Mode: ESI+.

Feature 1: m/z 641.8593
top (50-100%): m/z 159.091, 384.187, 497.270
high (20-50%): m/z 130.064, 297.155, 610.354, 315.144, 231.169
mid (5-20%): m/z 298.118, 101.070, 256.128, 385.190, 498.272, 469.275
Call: By mass alone: 101.070 C4H9N2O+. It comes off at 4.3 min.

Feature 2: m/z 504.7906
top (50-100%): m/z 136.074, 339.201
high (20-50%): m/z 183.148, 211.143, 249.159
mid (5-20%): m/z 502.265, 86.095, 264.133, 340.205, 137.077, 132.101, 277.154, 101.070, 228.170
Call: By mass alone: 101.070 C4H9N2O+, 86.095 C5H12N+. It comes off at 4.3 min.

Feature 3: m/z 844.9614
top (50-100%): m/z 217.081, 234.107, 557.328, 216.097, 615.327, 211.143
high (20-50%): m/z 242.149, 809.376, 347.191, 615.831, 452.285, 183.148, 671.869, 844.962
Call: No confident match or formula. It comes off at 4.3 min.

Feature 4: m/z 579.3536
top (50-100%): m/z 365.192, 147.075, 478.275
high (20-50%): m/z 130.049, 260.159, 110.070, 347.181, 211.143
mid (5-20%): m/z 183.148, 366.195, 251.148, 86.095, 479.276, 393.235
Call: By mass alone: 86.095 C5H12N+. Possible markers: 86.095 (leucine or isoleucine immonium). It comes off at 4.3 min.

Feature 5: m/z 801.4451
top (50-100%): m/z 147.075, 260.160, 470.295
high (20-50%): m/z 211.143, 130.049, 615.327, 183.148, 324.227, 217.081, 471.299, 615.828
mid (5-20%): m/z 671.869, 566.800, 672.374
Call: Not annotated. It comes off at 4.3 min.

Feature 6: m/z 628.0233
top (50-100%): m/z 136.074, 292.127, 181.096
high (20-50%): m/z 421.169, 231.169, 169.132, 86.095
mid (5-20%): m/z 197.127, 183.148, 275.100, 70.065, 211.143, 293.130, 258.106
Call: By mass alone: 86.095 C5H12N+, 70.065 C4H8N+. Possible markers: 86.095 (leucine or isoleucine immonium). It comes off at 4.4 min.

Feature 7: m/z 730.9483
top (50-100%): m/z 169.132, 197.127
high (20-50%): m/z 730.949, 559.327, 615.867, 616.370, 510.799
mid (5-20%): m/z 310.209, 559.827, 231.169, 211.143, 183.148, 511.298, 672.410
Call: Unknown. It comes off at 4.4 min.

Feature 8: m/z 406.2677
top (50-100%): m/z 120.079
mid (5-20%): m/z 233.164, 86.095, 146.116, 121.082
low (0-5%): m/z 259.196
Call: C22H36N3O4+; most likely C22H35N3O4 as [M+H]+. No structure assigned. Likely class: Polypeptides. This scan alone may not settle the call. Estimated probability 0.92. It comes off at 4.4 min.
Fragment ions: 259.196: C13H27N2O3+ loss of C9H9NO | 233.164: C14H21N2O+ loss of C8H15NO3 | 146.116: C7H16NO2+ | 86.095: C5H12N+

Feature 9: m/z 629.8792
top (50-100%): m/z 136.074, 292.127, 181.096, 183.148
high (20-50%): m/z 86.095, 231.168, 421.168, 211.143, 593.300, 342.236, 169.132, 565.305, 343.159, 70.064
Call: By mass alone: 86.095 C5H12N+, 70.064 C4H8N+. Possible markers: 86.095 (leucine or isoleucine immonium), 70.064 (proline immonium). It comes off at 4.4 min.

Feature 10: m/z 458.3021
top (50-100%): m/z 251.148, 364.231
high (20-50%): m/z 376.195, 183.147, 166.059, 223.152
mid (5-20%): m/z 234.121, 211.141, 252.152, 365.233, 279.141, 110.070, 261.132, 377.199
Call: Not annotated. It comes off at 4.4 min.

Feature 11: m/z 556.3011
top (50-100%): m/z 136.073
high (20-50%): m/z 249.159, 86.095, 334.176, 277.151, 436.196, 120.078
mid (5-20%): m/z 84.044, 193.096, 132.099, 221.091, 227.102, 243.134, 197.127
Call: By mass alone: 86.095 C5H12N+. Possible markers: 86.095 (leucine or isoleucine immonium). It comes off at 4.4 min.

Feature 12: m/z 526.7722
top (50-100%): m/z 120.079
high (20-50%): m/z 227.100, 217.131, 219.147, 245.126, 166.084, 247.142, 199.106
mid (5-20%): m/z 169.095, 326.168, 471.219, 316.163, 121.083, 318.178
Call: Unknown. It comes off at 4.4 min.

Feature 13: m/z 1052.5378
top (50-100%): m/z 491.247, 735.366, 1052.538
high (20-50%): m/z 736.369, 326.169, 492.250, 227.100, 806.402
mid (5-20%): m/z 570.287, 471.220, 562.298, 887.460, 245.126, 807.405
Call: [M+H]+ of C55H73N9O12; a weak lead is CC(NC(=O)C(NC(=O)C(N)Cc1ccccc1)C(C)C)C(=O)N1CCCC1C(=O)NC(Cc1ccccc1)C(=O)N1CCCC1C(=O)NC(CCC(=O)O)C(=O)NC(C(=O)NC(Cc1ccccc1)C(=O)O)C(C)C or something close to it. Likely class: Carboxylic acids and derivatives. Estimated probability 0.67. It comes off at 4.5 min.
Ranked candidates for C55H73N9O12 [M+H]+: 67% CC(NC(=O)C(NC(=O)C(N)Cc1ccccc1)C(C)C)C(=O)N1CCCC1C(=O)NC(Cc1ccccc1)C(=O)N1CCCC1C(=O)NC(CCC(=O)O)C(=O)NC(C(=O)NC(Cc1ccccc1)C(=O)O)C(C)C | 33% none of these

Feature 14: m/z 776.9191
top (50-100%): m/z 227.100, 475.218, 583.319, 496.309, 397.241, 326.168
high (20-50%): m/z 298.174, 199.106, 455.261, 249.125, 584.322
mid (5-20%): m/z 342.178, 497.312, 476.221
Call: Unknown. It comes off at 4.5 min.

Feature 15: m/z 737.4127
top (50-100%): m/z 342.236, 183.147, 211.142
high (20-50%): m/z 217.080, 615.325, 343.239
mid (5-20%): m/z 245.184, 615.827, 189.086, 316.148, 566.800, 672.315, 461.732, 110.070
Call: No confident match or formula. It comes off at 4.5 min.

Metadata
Sample origin: Mus musculus
MS platform: impact
Method: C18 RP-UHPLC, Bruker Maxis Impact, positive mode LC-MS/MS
